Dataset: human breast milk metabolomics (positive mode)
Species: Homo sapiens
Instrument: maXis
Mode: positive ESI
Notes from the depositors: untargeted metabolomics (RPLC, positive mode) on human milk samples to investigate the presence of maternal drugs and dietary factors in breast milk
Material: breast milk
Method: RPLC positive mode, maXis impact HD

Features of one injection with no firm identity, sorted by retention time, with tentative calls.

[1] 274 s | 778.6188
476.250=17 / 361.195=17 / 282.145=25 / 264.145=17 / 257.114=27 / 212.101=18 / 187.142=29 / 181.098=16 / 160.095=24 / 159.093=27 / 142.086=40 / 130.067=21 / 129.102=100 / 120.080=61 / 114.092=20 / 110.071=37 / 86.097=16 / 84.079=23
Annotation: By mass alone: 86.097 C5H12N+, 84.079 C5H10N+. Formula: undetermined. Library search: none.

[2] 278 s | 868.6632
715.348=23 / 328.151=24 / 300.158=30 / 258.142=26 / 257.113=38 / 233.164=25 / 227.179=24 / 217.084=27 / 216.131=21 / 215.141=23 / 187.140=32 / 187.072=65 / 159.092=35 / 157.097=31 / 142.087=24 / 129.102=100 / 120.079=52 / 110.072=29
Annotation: Formula: undetermined. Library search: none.

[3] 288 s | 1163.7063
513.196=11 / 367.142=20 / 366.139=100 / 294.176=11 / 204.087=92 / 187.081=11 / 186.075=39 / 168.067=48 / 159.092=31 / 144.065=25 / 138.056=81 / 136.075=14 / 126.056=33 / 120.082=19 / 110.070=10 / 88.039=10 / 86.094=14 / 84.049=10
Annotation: By mass alone: 120.082 C8H10N+, 88.039 C3H6NO2+. Formula: undetermined. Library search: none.

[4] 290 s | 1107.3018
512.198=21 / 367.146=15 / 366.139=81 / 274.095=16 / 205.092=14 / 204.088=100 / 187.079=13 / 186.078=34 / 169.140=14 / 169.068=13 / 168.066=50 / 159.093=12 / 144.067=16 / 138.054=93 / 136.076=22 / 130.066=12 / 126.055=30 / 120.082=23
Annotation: By mass alone: 130.066 C9H8N+, 120.082 C8H10N+. Formula: undetermined. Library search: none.

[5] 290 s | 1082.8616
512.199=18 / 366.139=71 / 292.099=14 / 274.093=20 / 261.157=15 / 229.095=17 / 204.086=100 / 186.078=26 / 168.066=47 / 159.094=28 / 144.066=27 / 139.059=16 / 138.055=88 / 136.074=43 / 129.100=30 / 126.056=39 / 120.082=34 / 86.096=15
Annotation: By mass alone: 120.082 C8H10N+, 86.096 C5H12N+. Formula: undetermined. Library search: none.

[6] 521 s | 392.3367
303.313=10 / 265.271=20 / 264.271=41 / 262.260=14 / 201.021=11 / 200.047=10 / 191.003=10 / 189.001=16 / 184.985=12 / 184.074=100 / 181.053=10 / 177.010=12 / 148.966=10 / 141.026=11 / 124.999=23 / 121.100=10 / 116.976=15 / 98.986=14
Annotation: Ranked ion formulas (unconfirmed): C21H46NO5+ 0.09. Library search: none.

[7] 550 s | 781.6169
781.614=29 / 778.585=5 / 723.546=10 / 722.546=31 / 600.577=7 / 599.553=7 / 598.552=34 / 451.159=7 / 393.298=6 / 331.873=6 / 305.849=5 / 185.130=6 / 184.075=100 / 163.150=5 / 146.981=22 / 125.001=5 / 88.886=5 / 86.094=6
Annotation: Tentative composition C43H87N2NaO6P+. Another ion of the same compound would help confirm this. Estimated probability 0.84.
Peak assignments: 781.614: C43H87N2NaO6P+ (precursor) | 723.546: C39H77N2NaO6P+ (C4H10 lost) | 722.546: C40H78NNaO6P+ (C3H9N lost)
